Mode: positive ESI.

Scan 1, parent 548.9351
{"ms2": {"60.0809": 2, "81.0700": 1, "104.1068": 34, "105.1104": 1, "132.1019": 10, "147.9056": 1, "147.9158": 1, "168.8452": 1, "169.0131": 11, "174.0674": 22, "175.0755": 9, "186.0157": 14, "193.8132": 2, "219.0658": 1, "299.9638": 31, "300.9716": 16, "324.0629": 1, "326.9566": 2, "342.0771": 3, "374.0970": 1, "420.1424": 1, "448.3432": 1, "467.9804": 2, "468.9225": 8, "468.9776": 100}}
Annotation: Mass differences fit SO3 to 468.9776. By mass alone: 132.1019 C6H14NO2+, 104.1068 C5H14NO+. Commonly read as 104.1068 (choline), though other structures fit. Retention time: 16.4 min.

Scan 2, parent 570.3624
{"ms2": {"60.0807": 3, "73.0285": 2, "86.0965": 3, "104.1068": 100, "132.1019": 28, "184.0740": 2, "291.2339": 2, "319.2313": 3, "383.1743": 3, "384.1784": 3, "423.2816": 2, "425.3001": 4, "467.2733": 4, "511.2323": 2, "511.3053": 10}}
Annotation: By mass alone: 132.1019 C6H14NO2+, 104.1068 C5H14NO+. Commonly read as 104.1068 (choline), though other structures fit. Retention time: 15.1 min.

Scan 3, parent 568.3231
{"ms2": {"60.0806": 3, "86.0962": [18, "C5H12N+"], "124.9997": [12, "C2H6O4P+"], "184.0733": [100, "C5H15NO4P+"], "292.8248": 2, "465.0796": 1, "550.2711": 5}}
Annotation: A weak lead: PC 18:1;O2, C26H50NO10P, [M+H]+. Retention time: 17.4 min.

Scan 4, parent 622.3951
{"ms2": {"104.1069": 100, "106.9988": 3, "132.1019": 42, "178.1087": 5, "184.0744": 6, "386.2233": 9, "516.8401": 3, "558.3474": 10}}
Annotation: By mass alone: 132.1019 C6H14NO2+, 104.1069 C5H14NO+. Commonly read as 104.1069 (choline), though other structures fit. Retention time: 15.1 min.

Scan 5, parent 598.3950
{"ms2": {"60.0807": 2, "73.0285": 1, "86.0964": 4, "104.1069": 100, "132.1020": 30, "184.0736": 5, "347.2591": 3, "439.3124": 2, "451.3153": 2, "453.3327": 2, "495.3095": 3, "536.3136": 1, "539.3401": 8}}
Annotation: By mass alone: 132.1020 C6H14NO2+, 104.1069 C5H14NO+. Commonly read as 104.1069 (choline), though other structures fit. Ranked ion formulas (unconfirmed): C32H56NO9+, score 0.71. Retention time: 16.8 min.

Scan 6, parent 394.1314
{"ms2": {"55.9182": 1, "132.0897": 2, "207.0916": [12, "C14H11N2+ loss of C8H10ClNO2"], "248.0821": [4, "C15H10N3O+ loss of C7H11ClO"], "258.0560": [14, "C14H11ClN2O+•"], "271.0632": [3, "C15H12ClN2O+ loss of C7H9NO"], "284.0694": 5, "298.0878": 2, "302.0833": 12, "312.1152": [6, "C19H19ClNO+ loss of C3H2N2O"], "312.1526": 5, "313.1213": 9, "315.1369": 3, "316.0874": 2, "317.0923": [13, "C16H16ClN3O2+•"], "322.1264": 2, "327.8689": 2, "340.1444": [37, "C22H18N3O+ loss of H3ClO"], "341.1519": [12, "C22H19N3O+•"], "348.0926": 3, "348.1289": 7, "349.1021": 5, "358.1551": [65, "C22H20N3O2+ loss of HCl"], "359.1628": [60, "C22H21N3O2+•"], "376.1214": [68, "C22H19ClN3O+ loss of H2O"], "376.3214": 6, "384.0037": 4, "394.1311": [100, "C22H21ClN3O2+ precursor"]}}
Annotation: C22H21ClN3O2+; most likely C22H20ClN3O2 as [M+H]+. No structure assigned. Retention time: 17.3 min.

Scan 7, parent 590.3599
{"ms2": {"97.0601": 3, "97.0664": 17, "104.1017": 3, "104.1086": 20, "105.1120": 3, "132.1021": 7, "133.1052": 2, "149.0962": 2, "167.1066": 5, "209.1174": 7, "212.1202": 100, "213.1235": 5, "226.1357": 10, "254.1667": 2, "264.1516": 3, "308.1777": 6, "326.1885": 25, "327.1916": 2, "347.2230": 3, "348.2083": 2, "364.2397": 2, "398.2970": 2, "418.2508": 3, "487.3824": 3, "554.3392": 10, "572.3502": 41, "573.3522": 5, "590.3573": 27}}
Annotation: Mass differences fit H2O to 572.3502, 2 H2O to 554.3392. By mass alone: 132.1021 C6H14NO2+. Ranked ion formulas (unconfirmed): C34H53ClNO5+, score 0.11. Retention time: 18.2 min.

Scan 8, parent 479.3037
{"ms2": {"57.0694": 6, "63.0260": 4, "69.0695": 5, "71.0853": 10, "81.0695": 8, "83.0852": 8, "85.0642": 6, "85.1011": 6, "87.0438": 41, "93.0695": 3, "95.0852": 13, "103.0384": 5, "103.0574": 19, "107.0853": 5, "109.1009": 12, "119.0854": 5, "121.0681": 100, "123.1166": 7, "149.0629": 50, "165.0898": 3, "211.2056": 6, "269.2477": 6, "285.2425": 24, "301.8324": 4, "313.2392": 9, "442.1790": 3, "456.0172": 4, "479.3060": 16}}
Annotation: By mass alone: 123.1166 C9H15+, 109.1009 C8H13+, 107.0853 C8H11+, 95.0852 C7H11+, 87.0438 C4H7O2+, 85.1011 C6H13+, 83.0852 C6H11+, 81.0695 C6H9+, 71.0853 C5H11+, 57.0694 C4H9+. Ranked ion formulas (unconfirmed): C24H47O7S+, score 0.26. Retention time: 16.1 min.

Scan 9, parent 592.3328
{"ms2": {"60.0804": 3, "73.0286": 4, "86.0962": 6, "101.0597": 3, "104.1068": 100, "111.0442": 4, "129.0547": [13, "C6H9O3+"], "132.1018": 32, "147.0654": [14, "C6H11O4+"], "178.1072": [6, "C7H16NO4+"], "179.1073": 2, "184.0741": 4, "197.1168": 4, "215.1278": [70, "C11H19O4+"], "252.1448": 3, "372.1543": 6, "429.2479": [9, "C22H37O8+ loss of C6H13NO4"], "560.3750": 4}}
Annotation: Ion formula C28H50NO12+; adduct and structure open. This scan alone may not settle the call. Retention time: 16.6 min.

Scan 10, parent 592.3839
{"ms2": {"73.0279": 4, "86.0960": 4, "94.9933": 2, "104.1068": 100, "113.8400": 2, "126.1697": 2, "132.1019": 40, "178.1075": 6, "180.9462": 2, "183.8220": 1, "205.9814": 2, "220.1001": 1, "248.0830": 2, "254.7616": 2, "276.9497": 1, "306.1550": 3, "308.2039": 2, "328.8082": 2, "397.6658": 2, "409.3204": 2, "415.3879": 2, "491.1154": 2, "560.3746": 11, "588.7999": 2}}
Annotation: By mass alone: 132.1019 C6H14NO2+, 104.1068 C5H14NO+. Commonly read as 104.1068 (choline), though other structures fit. Retention time: 16.4 min.

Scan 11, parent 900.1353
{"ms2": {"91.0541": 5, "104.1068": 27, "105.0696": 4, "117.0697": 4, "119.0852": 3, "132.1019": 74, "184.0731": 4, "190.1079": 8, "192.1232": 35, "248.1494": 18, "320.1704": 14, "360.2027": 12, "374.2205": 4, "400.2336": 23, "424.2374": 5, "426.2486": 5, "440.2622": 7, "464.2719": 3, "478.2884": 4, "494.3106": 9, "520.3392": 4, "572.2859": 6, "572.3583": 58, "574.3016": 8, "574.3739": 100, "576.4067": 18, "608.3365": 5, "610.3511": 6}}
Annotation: By mass alone: 132.1019 C6H14NO2+, 104.1068 C5H14NO+, 91.0541 C7H7+. Commonly read as 104.1068 (choline), though other structures fit. Retention time: 17.9 min.

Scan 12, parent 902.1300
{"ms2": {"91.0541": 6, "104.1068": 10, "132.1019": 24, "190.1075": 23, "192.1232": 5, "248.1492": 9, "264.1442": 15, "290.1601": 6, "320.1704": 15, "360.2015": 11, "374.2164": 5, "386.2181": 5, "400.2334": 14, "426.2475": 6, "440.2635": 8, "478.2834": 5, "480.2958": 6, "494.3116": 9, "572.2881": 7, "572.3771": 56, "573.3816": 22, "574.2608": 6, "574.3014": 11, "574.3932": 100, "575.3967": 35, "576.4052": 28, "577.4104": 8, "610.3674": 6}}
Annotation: By mass alone: 132.1019 C6H14NO2+, 104.1068 C5H14NO+, 91.0541 C7H7+. Retention time: 18.1 min.

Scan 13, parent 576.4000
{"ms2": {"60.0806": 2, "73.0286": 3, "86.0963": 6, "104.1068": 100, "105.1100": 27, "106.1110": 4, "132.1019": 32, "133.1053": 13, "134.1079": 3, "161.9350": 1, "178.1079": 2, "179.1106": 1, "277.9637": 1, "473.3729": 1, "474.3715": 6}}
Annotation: By mass alone: 132.1019 C6H14NO2+, 104.1068 C5H14NO+, 86.0963 C5H12N+. Commonly read as 104.1068 (choline), though other structures fit. Ranked ion formulas (unconfirmed): C32H54N3O6+, score 0.43; C30H59NO7P+, score 0.10. Retention time: 18.1 min.

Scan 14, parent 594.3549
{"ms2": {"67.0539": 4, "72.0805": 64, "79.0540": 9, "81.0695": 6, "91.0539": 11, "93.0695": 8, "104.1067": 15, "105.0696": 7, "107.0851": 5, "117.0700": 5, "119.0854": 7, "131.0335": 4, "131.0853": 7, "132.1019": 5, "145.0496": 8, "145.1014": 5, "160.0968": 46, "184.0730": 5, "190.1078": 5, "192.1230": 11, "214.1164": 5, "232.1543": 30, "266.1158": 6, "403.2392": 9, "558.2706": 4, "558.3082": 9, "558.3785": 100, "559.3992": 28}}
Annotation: Mass differences fit HCl to 558.3785. By mass alone: 160.0968 C7H14NO3+, 145.0496 C6H9O4+, 132.1019 C6H14NO2+, 131.0853 C10H11+, 119.0854 C9H11+, 105.0696 C8H9+, 104.1067 C5H14NO+, 93.0695 C7H9+, 91.0539 C7H7+, 81.0695 C6H9+, 79.0540 C6H7+, 72.0805 C4H10N+. Retention time: 18.1 min.

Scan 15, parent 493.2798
{"ms2": {"61.0282": [30, "C2H5O2+"], "67.0541": [34, "C5H7+"], "69.0333": [23, "C4H5O+"], "73.0283": [32, "C3H5O2+"], "79.0540": [61, "C6H7+"], "81.0697": [41, "C6H9+"], "85.0283": [76, "C4H5O2+"], "91.0388": [54, "C3H7O3+"], "91.0540": [68, "C7H7+"], "93.0697": [81, "C7H9+"], "95.0853": [51, "C7H11+"], "97.0283": [66, "C5H5O2+"], "101.0232": [21, "C4H5O3+"], "105.0698": [62, "C8H9+"], "107.0854": [47, "C8H11+"], "117.0698": [40, "C9H9+"], "119.0854": [68, "C9H11+"], "121.1011": [40, "C9H13+"], "127.0389": [34, "C6H7O3+"], "129.0549": [26, "C6H9O3+"], "131.0856": [61, "C10H11+"], "133.1012": [54, "C10H13+"], "145.1012": [40, "C11H13+"], "147.1170": [35, "C11H15+"], "157.1013": [20, "C12H13+"], "159.1171": [31, "C12H15+"], "173.1327": [24, "C13H17+"], "406.1837": 100}}
Annotation: Ion formula C27H41O8+; adduct and structure open. Retention time: 15.3 min.

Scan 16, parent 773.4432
{"ms2": {"115.9609": 3, "161.0718": 10, "162.0782": 5, "183.9265": 3, "205.0975": 18, "249.0878": [12, "C15H14NaO2+"], "309.1096": [8, "C17H18NaO4+"], "351.1573": [6, "C20H24NaO4+"], "353.1368": [9, "C19H22NaO5+"], "395.1806": [9, "C31H23+"], "397.1644": [5, "C23H25O6+"], "575.3707": [9, "C35H52NaO5+ loss of C6H14O7"], "593.3806": [23, "C35H54NaO6+ loss of C6H12O6"], "611.3120": 11, "611.4120": [100, "C32H60NaO9+ loss of C9H6O3"]}}
Annotation: Tentative composition C41H66NaO12+. Retention time: 14.5 min.

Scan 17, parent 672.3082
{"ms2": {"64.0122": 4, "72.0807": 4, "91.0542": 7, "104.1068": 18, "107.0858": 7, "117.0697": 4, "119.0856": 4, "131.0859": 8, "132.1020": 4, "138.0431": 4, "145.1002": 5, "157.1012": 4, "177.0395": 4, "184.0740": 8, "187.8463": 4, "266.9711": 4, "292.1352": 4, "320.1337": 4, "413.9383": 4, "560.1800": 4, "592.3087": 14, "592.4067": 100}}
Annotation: By mass alone: 131.0859 C10H11+, 107.0858 C8H11+, 104.1068 C5H14NO+, 91.0542 C7H7+. Commonly read as 104.1068 (choline), though other structures fit. Retention time: 15.2 min.

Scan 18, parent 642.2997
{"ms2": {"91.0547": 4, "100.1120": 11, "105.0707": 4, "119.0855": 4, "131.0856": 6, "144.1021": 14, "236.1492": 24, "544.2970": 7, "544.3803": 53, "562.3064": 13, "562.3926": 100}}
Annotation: By mass alone: 144.1021 C7H14NO2+, 131.0856 C10H11+, 100.1120 C6H14N+. Retention time: 15.0 min.

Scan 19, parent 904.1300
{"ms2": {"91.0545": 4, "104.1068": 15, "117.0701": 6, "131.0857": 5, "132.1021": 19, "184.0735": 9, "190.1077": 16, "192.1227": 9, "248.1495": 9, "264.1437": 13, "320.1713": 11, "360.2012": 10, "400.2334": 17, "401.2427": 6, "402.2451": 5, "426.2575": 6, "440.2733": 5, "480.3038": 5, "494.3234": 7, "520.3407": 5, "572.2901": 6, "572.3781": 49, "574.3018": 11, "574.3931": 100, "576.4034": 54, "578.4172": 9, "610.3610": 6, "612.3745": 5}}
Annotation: By mass alone: 132.1021 C6H14NO2+, 117.0701 C9H9+, 104.1068 C5H14NO+. Retention time: 18.0 min.

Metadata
Source given for the study: environmental samples
Acquired on: Q Exactive
Study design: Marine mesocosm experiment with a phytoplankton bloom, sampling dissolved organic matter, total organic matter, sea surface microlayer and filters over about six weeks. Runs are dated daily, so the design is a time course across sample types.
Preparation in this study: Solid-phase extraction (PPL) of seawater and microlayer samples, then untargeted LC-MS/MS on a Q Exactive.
Material: total organic matter
Setting: seaspray mesocosm
Extract: solid-phase extraction (PPL)
Title: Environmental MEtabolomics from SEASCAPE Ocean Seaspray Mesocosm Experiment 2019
